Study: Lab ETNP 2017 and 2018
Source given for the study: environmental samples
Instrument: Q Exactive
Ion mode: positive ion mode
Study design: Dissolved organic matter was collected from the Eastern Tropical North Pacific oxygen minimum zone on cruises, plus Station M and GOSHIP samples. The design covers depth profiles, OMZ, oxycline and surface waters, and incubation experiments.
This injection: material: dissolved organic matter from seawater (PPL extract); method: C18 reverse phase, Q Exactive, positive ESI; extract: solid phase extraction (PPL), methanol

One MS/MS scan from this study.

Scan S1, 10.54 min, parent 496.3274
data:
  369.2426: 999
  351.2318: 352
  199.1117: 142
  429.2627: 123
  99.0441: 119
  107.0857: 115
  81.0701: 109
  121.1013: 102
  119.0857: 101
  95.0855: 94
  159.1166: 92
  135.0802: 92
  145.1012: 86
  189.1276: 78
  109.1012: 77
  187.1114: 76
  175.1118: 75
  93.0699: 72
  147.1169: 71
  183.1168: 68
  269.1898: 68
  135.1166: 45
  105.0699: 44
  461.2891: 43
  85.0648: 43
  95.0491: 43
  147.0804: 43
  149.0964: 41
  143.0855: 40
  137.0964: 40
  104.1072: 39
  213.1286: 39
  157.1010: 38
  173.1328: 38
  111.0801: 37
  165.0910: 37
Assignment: Fragments: 429.2627 C26H37O5+, 369.2426 C24H33O3+, 351.2318 C24H31O2+, 199.1117 C14H15O+. Likely formula C27H42O7 ([M+NH4]+, ion C27H46NO7+).
